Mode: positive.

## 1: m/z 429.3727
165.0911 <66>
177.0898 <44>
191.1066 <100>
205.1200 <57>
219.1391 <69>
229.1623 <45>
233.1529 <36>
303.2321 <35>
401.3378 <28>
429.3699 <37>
The ion is C29H49O2+. Eluted at 602 s.

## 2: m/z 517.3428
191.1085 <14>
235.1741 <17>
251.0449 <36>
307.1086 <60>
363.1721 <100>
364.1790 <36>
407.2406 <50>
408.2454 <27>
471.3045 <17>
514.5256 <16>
The ion is C31H50O4P+. A better scan would help confirm this. Eluted at 590 s.

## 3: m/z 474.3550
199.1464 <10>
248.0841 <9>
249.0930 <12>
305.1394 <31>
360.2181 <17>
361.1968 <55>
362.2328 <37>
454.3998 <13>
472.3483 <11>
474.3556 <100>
Ion formula probably C29H48NO4+. A better scan would help confirm this. Eluted at 559 s.

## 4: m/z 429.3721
175.1116 <5> = C12H15O+
211.1500 <5>
229.1595 <5> = C16H21O+
253.1952 <9>
271.2029 <7>
393.3521 <19> = C29H45+ (loss of 2 H2O)
394.3539 <6>
411.3616 <47> = C29H47O+ (loss of H2O)
412.3649 <15>
429.3727 <100> = precursor
The ion is C29H49O2+. A better scan would help confirm this. Confidence 0.98. Eluted at 567 s.

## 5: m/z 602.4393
225.0766 <3> = C11H13O5+
227.0920 <4> = C11H15O5+
376.1703 <4>
378.1906 <4>
488.2982 <14> = C26H43NNaO6+
489.3082 <3>
490.3126 <32> = C26H45NNaO6+
491.3207 <6> = C26H46NNaO6+•
600.4204 <23>
602.4378 <100> = precursor
Ion formula probably C34H61NNaO6+. A better scan would help confirm this. Confidence 0.80. Eluted at 585 s.

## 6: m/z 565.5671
281.2943 <15> = C18H37N2+
282.2789 <93> = C18H36NO+
283.2808 <26>
299.3051 <15> = C18H39N2O+
300.3037 <5>
309.3282 <22>
310.3111 <100> = C20H40NO+
311.3134 <20>
312.3210 <6>
327.3384 <14>
Likely N-[2-(hexadecanoylamino)ethyl]octadecanamide, CCCCCCCCCCCCCCCCCC(=O)NCCNC(=O)CCCCCCCCCCCCCCC or a close isomer (C36H72N2O2, [M+H]+). Class: Fatty Acyls. A better scan would help confirm this. Confidence 0.74. Eluted at 570 s.
Candidates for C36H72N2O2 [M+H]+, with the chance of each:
N-[2-(hexadecanoylamino)ethyl]octadecanamide, CCCCCCCCCCCCCCCCCC(=O)NCCNC(=O)CCCCCCCCCCCCCCC (0.74)
none of these (0.26)

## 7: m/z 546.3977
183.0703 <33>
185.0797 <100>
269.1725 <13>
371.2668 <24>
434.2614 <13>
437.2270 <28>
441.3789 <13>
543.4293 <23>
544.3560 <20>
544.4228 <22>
Ion formula probably C29H56NO8+. Another ion of the same compound would help confirm this. Eluted at 539 s.

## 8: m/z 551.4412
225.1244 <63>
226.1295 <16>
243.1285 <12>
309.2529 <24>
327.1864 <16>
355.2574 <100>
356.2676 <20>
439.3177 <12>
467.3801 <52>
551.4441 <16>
Ion formula probably C32H59N2O5+. A better scan would help confirm this. Eluted at 565 s.

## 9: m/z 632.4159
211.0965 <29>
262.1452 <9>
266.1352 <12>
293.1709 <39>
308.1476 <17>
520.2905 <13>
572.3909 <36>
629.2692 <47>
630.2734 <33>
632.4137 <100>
Ion formula probably C36H58NO8+. A better scan would help confirm this. Eluted at 540 s.

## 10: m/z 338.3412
256.2636 <100> = C16H34NO+ (loss of C6H10)
257.2663 <18>
338.3403 <11> = precursor
Likely N-cyclohexylhexadecanamide, CCCCCCCCCCCCCCCC(=O)NC1CCCCC1 or a close isomer (C22H43NO, [M+H]+). Confidence 0.75. Eluted at 547 s.
Candidates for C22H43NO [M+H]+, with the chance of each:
N-cyclohexylhexadecanamide, CCCCCCCCCCCCCCCC(=O)NC1CCCCC1 (0.75)
none of these (0.25)

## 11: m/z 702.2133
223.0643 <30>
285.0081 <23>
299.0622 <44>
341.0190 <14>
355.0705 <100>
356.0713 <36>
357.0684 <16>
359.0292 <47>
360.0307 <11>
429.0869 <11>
Reads as siloxane background ion. Confidence 0.95. Eluted at 575 s.

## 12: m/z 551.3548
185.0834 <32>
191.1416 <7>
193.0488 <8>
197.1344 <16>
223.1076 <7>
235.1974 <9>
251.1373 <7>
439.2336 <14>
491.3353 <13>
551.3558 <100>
Ion formula probably C29H52NaO8+. A better scan would help confirm this. Eluted at 533 s.

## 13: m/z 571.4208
191.1041 <7>
193.0482 <16>
195.0653 <27> = C10H11O4+
204.1232 <7>
211.0612 <29>
213.0757 <100> = C10H13O5+
214.0795 <9>
274.2162 <5>
461.2389 <6>
462.2541 <5>
Ion formula probably C32H59O8+. A better scan would help confirm this. Confidence 0.78. Eluted at 577 s.
Candidates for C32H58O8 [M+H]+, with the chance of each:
tris(2-ethylhexyl) 2-acetyloxypropane-1,2,3-tricarboxylate, CCCCC(CC)COC(=O)CC(CC(=O)OCC(CC)CCCC)(OC(C)=O)C(=O)OCC(CC)CCCC (0.09)
CCCCOC(=O)C(CCCC)(CCCC)C(O)(C(=O)OCCCC)C(CCCC)(C(C)=O)C(=O)OCCCC (0.03)
none of these (0.88)

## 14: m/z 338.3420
177.1627 <15> = C13H21+
205.1958 <16>
233.2272 <19>
247.2396 <21>
254.2823 <31>
296.3305 <100> = C20H42N+ (loss of C2H2O)
303.3043 <50> = C22H39+ (loss of H2O + NH3)
320.3322 <30> = C22H42N+ (loss of H2O)
321.3150 <60> = C22H41O+ (loss of NH3)
338.3397 <81> = precursor
Tentatively the lipid FA 22:1 amide (C22H43NO, [M+H]+). Confidence 0.66. Eluted at 554 s.

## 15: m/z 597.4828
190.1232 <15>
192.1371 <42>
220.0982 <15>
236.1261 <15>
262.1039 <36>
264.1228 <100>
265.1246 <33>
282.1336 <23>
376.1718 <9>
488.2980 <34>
Ion formula probably C34H65N2O6+. Another ion of the same compound would help confirm this. Eluted at 586 s.

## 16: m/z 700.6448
252.2692 <11> = C17H34N+
264.2669 <35>
265.2693 <13>
282.2797 <100> = C18H36NO+
283.2858 <15>
300.2888 <25> = C18H38NO2+
646.6105 <14> = C42H80NO3+ (loss of 3 H2O)
664.6273 <27>
682.6310 <42> = C42H84NO5+ (loss of H2O)
683.6357 <15>
Likely formula C42H85NO6 ([M+H]+, ion C42H86NO6+). Confidence 0.97. Eluted at 594 s.

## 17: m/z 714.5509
262.2522 <100> = C18H32N+
263.2533 <34>
280.2650 <9>
293.1352 <9>
339.1455 <9>
516.4783 <22> = C34H62NO2+
534.4868 <12> = C34H64NO3+
575.5048 <39> = C37H67O4+
576.5081 <13>
577.5212 <11> = C37H69O4+
Probably HexCer 34:2;O3, C40H75NO9, as [M+H]+. Confidence 0.74. Eluted at 572 s.

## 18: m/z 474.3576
206.1219 <5>
222.1138 <6>
250.1080 <23> = C13H16NO4+
288.2325 <87> = C19H30NO+
289.2390 <19> = C19H31NO+•
316.2300 <30>
317.2332 <7>
362.2316 <100> = C21H32NO4+
363.2327 <14>
364.2256 <7>
Ion formula probably C29H48NO4+. A better scan would help confirm this. Confidence 0.81. Eluted at 586 s.

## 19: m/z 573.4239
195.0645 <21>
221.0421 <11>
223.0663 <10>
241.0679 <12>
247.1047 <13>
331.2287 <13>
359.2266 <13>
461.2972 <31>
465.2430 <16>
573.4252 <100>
Ion formula probably C32H58N2NaO5+. Another ion of the same compound would help confirm this. Eluted at 565 s.

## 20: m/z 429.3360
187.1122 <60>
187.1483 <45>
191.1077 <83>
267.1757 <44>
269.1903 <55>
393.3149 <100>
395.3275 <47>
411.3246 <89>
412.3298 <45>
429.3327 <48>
Likely formula C28H44O3 ([M+H]+, ion C28H45O3+). Eluted at 536 s.

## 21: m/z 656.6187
252.2642 <12>
264.2683 <47> = C18H34N+
265.2682 <18>
282.2798 <100> = C18H36NO+
300.2889 <75> = C18H38NO2+
620.5932 <25>
638.6077 <46> = C40H80NO4+ (loss of H2O)
639.6145 <35>
653.4854 <11>
654.5007 <12>
Likely formula C40H81NO5 ([M+H]+, ion C40H82NO5+). Confidence 0.85. Eluted at 578 s.

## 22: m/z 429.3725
175.1133 <26>
199.1477 <13> = C15H19+
211.1466 <16>
243.1765 <11>
253.1959 <16>
275.2727 <10> = C20H35+
393.3531 <45> = C29H45+ (loss of 2 H2O)
411.3630 <100> = C29H47O+ (loss of H2O)
412.3636 <20>
429.3725 <100> = precursor
Likely formula C29H48O2 ([M+H]+, ion C29H49O2+). Confidence 0.85. Eluted at 566 s.

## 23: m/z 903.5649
357.1116 <19>
575.2601 <40> = C32H37N3O7+•
576.2578 <25> = C31H36N4O7+•
604.5262 <23>
607.2585 <77> = C37H37NO7+•
625.2678 <20> = C35H37N4O7+
661.3024 <100> = C39H41N4O6+
662.3107 <38> = C41H44NO7+
886.5536 <25>
903.5521 <80> = precursor
Ion formula probably C55H75N4O7+. A better scan would help confirm this. Confidence 0.73. Eluted at 532 s.

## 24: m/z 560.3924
193.1194 <5> = C10H18NaO2+
236.1303 <12>
239.0918 <5> = C12H15O5+
276.1233 <4> = C15H18NO4+
336.1417 <10> = C15H23NNaO6+
388.2437 <8> = C21H35NNaO4+
448.2666 <34> = C23H39NNaO6+
449.2714 <13>
500.3734 <4> = C31H50NO4+ (loss of H5NaO2)
560.3914 <100> = precursor
Likely formula C31H55NO6 ([M+Na]+, ion C31H55NNaO6+). A better scan would help confirm this. Confidence 0.73. Eluted at 548 s.

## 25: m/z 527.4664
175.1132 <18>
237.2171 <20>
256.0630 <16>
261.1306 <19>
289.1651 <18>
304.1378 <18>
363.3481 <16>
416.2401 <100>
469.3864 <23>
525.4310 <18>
Ion formula probably C32H63O5+. A better scan would help confirm this. Much of the strong signal is not assigned to this ion. Eluted at 576 s.

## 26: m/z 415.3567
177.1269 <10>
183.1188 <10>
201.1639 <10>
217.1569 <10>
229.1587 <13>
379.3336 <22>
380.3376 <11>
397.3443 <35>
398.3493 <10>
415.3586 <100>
The ion is C28H47O2+. Eluted at 551 s.

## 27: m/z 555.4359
190.1197 <16>
208.1343 <12>
209.1121 <7> = C7H17N2O5+
236.1287 <100> = C13H18NO3+
237.1308 <16>
254.1385 <29> = C13H20NO4+
255.1431 <5>
391.2839 <21>
392.2841 <6>
498.3550 <5>
Ion formula probably C31H59N2O6+. Another ion of the same compound would help confirm this. Confidence 0.84. Eluted at 556 s.

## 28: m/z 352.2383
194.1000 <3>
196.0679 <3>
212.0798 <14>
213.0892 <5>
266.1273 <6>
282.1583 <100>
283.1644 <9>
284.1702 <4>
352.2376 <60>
Ion formula probably C22H30N3O+. A better scan would help confirm this. Eluted at 583 s.

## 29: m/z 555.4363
190.1236 <34>
208.1312 <35>
218.1228 <14>
234.1132 <22> = C13H16NO3+
236.1280 <69> = C13H18NO3+
237.1366 <16> = C13H19NO3+•
252.1220 <33> = C13H18NO4+
254.1393 <100> = C13H20NO4+
303.1559 <18> = C13H23N2O6+
498.3524 <21>
Ion formula probably C31H59N2O6+. Another ion of the same compound would help confirm this. Confidence 0.70. Eluted at 553 s.

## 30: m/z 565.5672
281.2922 <13>
282.2779 <100> = C18H36NO+
283.2830 <10>
284.2816 <9>
299.3043 <5> = C18H39N2O+
309.3228 <5>
310.3103 <69> = C20H40NO+
311.3113 <21>
562.3788 <8>
563.3765 <6>
Ion formula probably C36H73N2O2+. Confidence 0.62. Eluted at 566 s.
Candidates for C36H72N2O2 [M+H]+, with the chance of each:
N-[2-(hexadecanoylamino)ethyl]octadecanamide, CCCCCCCCCCCCCCCCCC(=O)NCCNC(=O)CCCCCCCCCCCCCCC (0.18)
N-[4-(hexadecanoylamino)butyl]hexadecanamide, CCCCCCCCCCCCCCCC(=O)NCCCCNC(=O)CCCCCCCCCCCCCCC (0.03)
none of these (0.79)

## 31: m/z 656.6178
264.2709 <45>
265.2726 <15>
270.2786 <22> = C17H36NO+
282.2781 <100> = C18H36NO+
283.2787 <15>
300.2903 <28> = C18H38NO2+
620.5972 <31> = C40H78NO3+ (loss of 2 H2O)
621.6028 <10>
638.6108 <45>
639.6102 <20>
Likely formula C40H81NO5 ([M+H]+, ion C40H82NO5+). Confidence 0.93. Eluted at 585 s.

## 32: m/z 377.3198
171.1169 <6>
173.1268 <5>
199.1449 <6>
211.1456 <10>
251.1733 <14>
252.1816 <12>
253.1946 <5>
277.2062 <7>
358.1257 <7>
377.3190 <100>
Ion formula probably C28H41+. A better scan would help confirm this. Eluted at 534 s.

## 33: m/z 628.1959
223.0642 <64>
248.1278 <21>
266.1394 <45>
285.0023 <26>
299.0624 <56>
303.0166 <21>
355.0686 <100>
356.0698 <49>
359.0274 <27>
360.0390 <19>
Reads as siloxane background ion. A better scan would help confirm this. Confidence 0.93. Eluted at 546 s.

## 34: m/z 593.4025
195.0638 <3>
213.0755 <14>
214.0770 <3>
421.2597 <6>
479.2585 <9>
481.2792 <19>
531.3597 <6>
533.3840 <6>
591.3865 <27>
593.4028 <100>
Ion formula probably C32H58NaO8+. A better scan would help confirm this. Eluted at 575 s.

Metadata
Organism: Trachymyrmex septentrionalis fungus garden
Instrument: maXis
Run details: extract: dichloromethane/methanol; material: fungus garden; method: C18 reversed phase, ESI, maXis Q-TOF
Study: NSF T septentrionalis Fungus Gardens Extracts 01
